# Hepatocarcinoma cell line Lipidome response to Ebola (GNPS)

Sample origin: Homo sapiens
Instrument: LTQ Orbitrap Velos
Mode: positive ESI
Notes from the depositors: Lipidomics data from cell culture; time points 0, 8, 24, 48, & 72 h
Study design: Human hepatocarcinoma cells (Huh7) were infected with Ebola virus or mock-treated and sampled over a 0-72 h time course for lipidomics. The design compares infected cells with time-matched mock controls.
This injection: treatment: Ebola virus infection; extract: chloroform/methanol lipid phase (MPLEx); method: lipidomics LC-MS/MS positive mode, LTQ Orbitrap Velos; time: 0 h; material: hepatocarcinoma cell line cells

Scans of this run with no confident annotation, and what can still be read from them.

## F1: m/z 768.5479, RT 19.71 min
146.9821, int 764 <C2H5NaO4P+>
184.0739, int 92
339.2899, int 54 <C21H39O3+>
340.2936, int 88
341.2964, int 43
453.2386, int 23
563.5049, int 426 <C36H67O4+>
585.4861, int 999 <C36H66NaO4+ (C5H14NO4P lost)>
626.5236, int 41 <C35H74NNaO4P+ (C6H6O4 lost)>
627.5272, int 293
709.4794, int 568 <C38H71NaO8P+ (C3H9N lost)>
768.5530, int 339 <C41H80NNaO8P+ precursor>
Call: Ion formula probably C41H80NNaO8P+. Likely class: Glycerophospholipids.

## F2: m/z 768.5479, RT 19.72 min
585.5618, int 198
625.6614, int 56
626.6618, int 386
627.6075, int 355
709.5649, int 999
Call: Ion formula probably C41H80NNaO8P+. This scan alone may not settle the call.

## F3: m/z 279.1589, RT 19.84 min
95.0254, int 29
109.1015, int 40 <C8H13+ (C8H10O4 lost)>
111.0800, int 39
123.0812, int 34
123.9120, int 25
137.0959, int 81 <C9H13O+ (C7H10O3 lost)>
149.0236, int 999 <C8H5O3+ (C8H18O lost)>
151.1127, int 29
151.1238, int 24
221.1959, int 28
261.2232, int 36
263.9360, int 29
279.1573, int 144 <C16H23O4+ precursor>
Call: Tentatively Dibutyl phthalate, CCCCOC(=O)c1ccccc1C(=O)OCCCC or a related isomer (C16H22O4, [M+H]+). Likely class: Benzene and substituted derivatives.
Possible structures for C16H22O4 [M+H]+ (probability): 0.50 Dibutyl phthalate, CCCCOC(=O)c1ccccc1C(=O)OCCCC; 0.07 Diisobutyl phthalate, CC(C)COC(=O)c1ccccc1C(=O)OCC(C)C; 0.05 MEHP, CCCCC(CC)COC(=O)c1ccccc1C(=O)O; 0.38 not listed

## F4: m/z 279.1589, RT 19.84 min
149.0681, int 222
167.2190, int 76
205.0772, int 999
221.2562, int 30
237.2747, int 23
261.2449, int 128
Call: The ion is C16H23O4+. This scan alone may not settle the call. Some main peaks are unassigned, so the spectrum may be mixed.

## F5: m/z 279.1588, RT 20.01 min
109.1015, int 40 <C8H13+ (C8H10O4 lost)>
123.0800, int 32
137.0966, int 76 <C9H13O+ (C7H10O3 lost)>
149.0235, int 999 <C8H5O3+ (C8H18O lost)>
155.8222, int 29
227.0688, int 28
239.8783, int 31
244.0399, int 28
279.1566, int 165 <C16H23O4+ precursor>
Call: Tentatively Dibutyl phthalate, CCCCOC(=O)c1ccccc1C(=O)OCCCC or a related isomer (C16H22O4, [M+H]+). Likely class: Benzene and substituted derivatives.
Possible structures for C16H22O4 [M+H]+ (probability): 0.51 Dibutyl phthalate, CCCCOC(=O)c1ccccc1C(=O)OCCCC; 0.07 Diisobutyl phthalate, CC(C)COC(=O)c1ccccc1C(=O)OCC(C)C; 0.05 MEHP, CCCCC(CC)COC(=O)c1ccccc1C(=O)O; 0.37 not listed

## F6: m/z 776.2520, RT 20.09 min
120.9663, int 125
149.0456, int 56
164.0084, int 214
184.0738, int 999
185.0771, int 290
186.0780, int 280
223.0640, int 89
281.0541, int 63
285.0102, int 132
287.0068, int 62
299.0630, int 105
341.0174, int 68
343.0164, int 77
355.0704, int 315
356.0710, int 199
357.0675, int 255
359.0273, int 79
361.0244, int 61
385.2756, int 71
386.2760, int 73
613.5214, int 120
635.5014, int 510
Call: Reads as siloxane background ion. This scan alone may not settle the call.

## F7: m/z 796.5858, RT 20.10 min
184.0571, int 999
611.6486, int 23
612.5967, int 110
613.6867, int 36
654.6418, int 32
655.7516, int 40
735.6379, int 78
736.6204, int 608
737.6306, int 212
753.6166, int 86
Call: Ion formula probably C45H83NO8P+. This scan alone may not settle the call.

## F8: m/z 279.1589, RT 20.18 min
109.1017, int 47 <C8H13+ (C8H10O4 lost)>
123.1160, int 33
137.0961, int 77 <C9H13O+ (C7H10O3 lost)>
149.0237, int 999 <C8H5O3+ (C8H18O lost)>
153.8089, int 23
153.8395, int 22
173.1344, int 32
177.1247, int 25
191.1046, int 46
193.1588, int 28
206.0334, int 26
207.0145, int 23
212.8708, int 29
219.1035, int 30
261.1824, int 31
279.1573, int 164 <C16H23O4+ precursor>
Call: Ion C16H23O4+, likely [M+H]+ of C16H22O4; structure open. Likely class: Benzene and substituted derivatives. This scan alone may not settle the call.
Possible structures for C16H22O4 [M+H]+ (probability): 0.29 Dibutyl phthalate, CCCCOC(=O)c1ccccc1C(=O)OCCCC; 0.05 Octyl hydrogen phthalate, CCCCCCCCOC(=O)c1ccccc1C(=O)O; 0.05 Diisobutyl phthalate, CC(C)COC(=O)c1ccccc1C(=O)OCC(C)C; 0.61 not listed

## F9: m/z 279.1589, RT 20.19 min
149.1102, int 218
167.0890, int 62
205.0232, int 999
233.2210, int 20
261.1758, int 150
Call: The ion is C16H23O4+. This scan alone may not settle the call. Some main peaks are unassigned, so the spectrum may be mixed.

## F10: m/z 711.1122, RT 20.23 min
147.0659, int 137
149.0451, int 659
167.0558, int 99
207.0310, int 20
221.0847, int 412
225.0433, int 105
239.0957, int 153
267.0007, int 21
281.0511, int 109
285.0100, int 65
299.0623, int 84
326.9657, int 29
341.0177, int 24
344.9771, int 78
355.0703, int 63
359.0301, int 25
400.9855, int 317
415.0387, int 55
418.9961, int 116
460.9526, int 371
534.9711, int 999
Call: Reads as siloxane background ion.

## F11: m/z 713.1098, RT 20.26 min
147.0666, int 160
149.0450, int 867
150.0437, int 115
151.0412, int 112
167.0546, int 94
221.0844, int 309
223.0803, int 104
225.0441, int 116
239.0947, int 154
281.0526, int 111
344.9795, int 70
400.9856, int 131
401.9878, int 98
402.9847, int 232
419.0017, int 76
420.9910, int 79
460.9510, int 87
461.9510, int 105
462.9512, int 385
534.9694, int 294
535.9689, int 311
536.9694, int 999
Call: Fragments with one fitting formula: 149.0450 C5H9O5+, 147.0666 C7H7N4+.

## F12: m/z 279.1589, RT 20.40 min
109.1020, int 33
114.1076, int 26
121.1008, int 29
125.8377, int 27
137.0960, int 48 <C9H13O+ (C7H10O3 lost)>
139.0784, int 29
149.0237, int 999 <C8H5O3+ (C8H18O lost)>
197.9858, int 27
215.1394, int 26
221.1181, int 38
223.0534, int 27
244.2215, int 27
279.1572, int 183 <C16H23O4+ precursor>
Call: Tentatively Dibutyl phthalate, CCCCOC(=O)c1ccccc1C(=O)OCCCC or a related isomer (C16H22O4, [M+H]+).
Possible structures for C16H22O4 [M+H]+ (probability): 0.50 Dibutyl phthalate, CCCCOC(=O)c1ccccc1C(=O)OCCCC; 0.07 Diisobutyl phthalate, CC(C)COC(=O)c1ccccc1C(=O)OCC(C)C; 0.05 MEHP, CCCCC(CC)COC(=O)c1ccccc1C(=O)O; 0.38 not listed

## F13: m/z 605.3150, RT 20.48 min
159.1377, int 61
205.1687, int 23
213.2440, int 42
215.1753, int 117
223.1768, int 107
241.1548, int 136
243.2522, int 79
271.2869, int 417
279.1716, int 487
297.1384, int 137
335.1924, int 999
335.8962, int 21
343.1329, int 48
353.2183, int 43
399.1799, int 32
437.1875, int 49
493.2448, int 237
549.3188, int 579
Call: The ion is C33H51O6P2+. This scan alone may not settle the call.

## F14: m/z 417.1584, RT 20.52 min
117.0102, int 990
147.0210, int 268 <C5H8O3P+>
147.1173, int 117 <C11H15+>
159.0209, int 31
165.0315, int 200
210.9927, int 76 <C5H9O5P2+>
215.0835, int 43 <C10H16O3P+>
215.1436, int 34
223.0528, int 38
229.0031, int 179 <C5H11O6P2+ (C14H20 lost)>
271.2063, int 33
279.1154, int 36
305.0346, int 118 <C11H15O6P2+ (C8H16 lost)>
331.0869, int 70 <C14H21O5P2+ (C5H10O lost)>
361.0972, int 413 <C15H23O6P2+ (C4H8 lost)>
387.1493, int 65 <C18H29O5P2+ (CH2O lost)>
417.1599, int 999 <C19H31O6P2+ precursor>
Call: [M+H]+ of C19H30O6P2; best candidate, uncertain: CC(C)(C)c1ccc(OP2OCC3(COP(O)OC3)CO2)c(C(C)(C)C)c1.
Possible structures for C19H30O6P2 [M+H]+ (probability): 0.57 CC(C)(C)c1ccc(OP2OCC3(COP(O)OC3)CO2)c(C(C)(C)C)c1; 0.03 CC(C)(C)c1cccc(C(C)(C)C)c1OP1OCC2(COP(O)OC2)CO1 (in silico); 0.40 not listed

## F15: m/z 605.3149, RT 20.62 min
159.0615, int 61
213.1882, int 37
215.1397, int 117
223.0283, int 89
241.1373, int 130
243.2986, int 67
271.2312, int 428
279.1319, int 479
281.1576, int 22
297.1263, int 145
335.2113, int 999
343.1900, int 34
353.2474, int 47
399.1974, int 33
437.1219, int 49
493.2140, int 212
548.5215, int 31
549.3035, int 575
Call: The ion is C33H51O6P2+. This scan alone may not settle the call.

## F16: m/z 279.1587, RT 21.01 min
93.0076, int 25
109.1013, int 46 <C8H13+ (C8H10O4 lost)>
137.0968, int 46 <C9H13O+ (C7H10O3 lost)>
138.8288, int 28
149.0237, int 999 <C8H5O3+ (C8H18O lost)>
173.1309, int 33
191.1054, int 30
222.0619, int 27
261.1466, int 36
261.1817, int 30
277.0785, int 27
279.1577, int 168 <C16H23O4+ precursor>
Call: Tentatively Dibutyl phthalate, CCCCOC(=O)c1ccccc1C(=O)OCCCC or a related isomer (C16H22O4, [M+H]+).
Possible structures for C16H22O4 [M+H]+ (probability): 0.51 Dibutyl phthalate, CCCCOC(=O)c1ccccc1C(=O)OCCCC; 0.07 Diisobutyl phthalate, CC(C)COC(=O)c1ccccc1C(=O)OCC(C)C; 0.05 MEHP, CCCCC(CC)COC(=O)c1ccccc1C(=O)O; 0.37 not listed

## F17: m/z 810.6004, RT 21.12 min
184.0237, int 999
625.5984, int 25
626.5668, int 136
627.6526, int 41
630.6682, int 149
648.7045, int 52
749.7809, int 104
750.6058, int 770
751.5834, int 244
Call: Ion formula probably C46H85NO8P+. This scan alone may not settle the call.

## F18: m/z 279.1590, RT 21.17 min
109.1003, int 37
123.0800, int 48 <C8H11O+ (C8H12O3 lost)>
137.0962, int 96 <C9H13O+ (C7H10O3 lost)>
149.0235, int 999 <C8H5O3+ (C8H18O lost)>
151.1112, int 38
261.1865, int 36
274.2071, int 29
279.1560, int 145
Call: Tentatively Dibutyl phthalate, CCCCOC(=O)c1ccccc1C(=O)OCCCC or a related isomer (C16H22O4, [M+H]+). Likely class: Benzene and substituted derivatives.
Possible structures for C16H22O4 [M+H]+ (probability): 0.51 Dibutyl phthalate, CCCCOC(=O)c1ccccc1C(=O)OCCCC; 0.07 Diisobutyl phthalate, CC(C)COC(=O)c1ccccc1C(=O)OCC(C)C; 0.05 MEHP, CCCCC(CC)COC(=O)c1ccccc1C(=O)O; 0.37 not listed

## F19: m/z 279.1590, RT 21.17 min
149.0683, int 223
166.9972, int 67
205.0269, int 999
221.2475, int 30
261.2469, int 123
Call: The ion is C16H23O4+. This scan alone may not settle the call. Some main peaks are unassigned, so the spectrum may be mixed.

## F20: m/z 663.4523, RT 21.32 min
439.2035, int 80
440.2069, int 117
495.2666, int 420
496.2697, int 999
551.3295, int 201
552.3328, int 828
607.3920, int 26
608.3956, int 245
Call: [M+H]+ of C42H63O4P, probably Tris(2,4-di-tert-butylphenyl)phosphate, CC(C)(C)c1ccc(OP(=O)(Oc2ccc(C(C)(C)C)cc2C(C)(C)C)Oc2ccc(C(C)(C)C)cc2C(C)(C)C)c(C(C)(C)C)c1.

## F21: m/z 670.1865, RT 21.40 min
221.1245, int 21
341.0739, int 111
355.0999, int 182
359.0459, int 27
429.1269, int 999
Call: Reads as siloxane background ion. This scan alone may not settle the call.

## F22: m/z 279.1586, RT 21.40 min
96.1246, int 35
109.1014, int 33
121.1022, int 27
137.0959, int 65 <C9H13O+ (C7H10O3 lost)>
149.0236, int 999 <C8H5O3+ (C8H18O lost)>
185.2357, int 27
242.0300, int 26
274.1220, int 30
279.1574, int 232 <C16H23O4+ precursor>
Call: Tentatively Dibutyl phthalate, CCCCOC(=O)c1ccccc1C(=O)OCCCC or a related isomer (C16H22O4, [M+H]+). Likely class: Benzene and substituted derivatives.
Possible structures for C16H22O4 [M+H]+ (probability): 0.51 Dibutyl phthalate, CCCCOC(=O)c1ccccc1C(=O)OCCCC; 0.07 Diisobutyl phthalate, CC(C)COC(=O)c1ccccc1C(=O)OCC(C)C; 0.05 MEHP, CCCCC(CC)COC(=O)c1ccccc1C(=O)O; 0.37 not listed
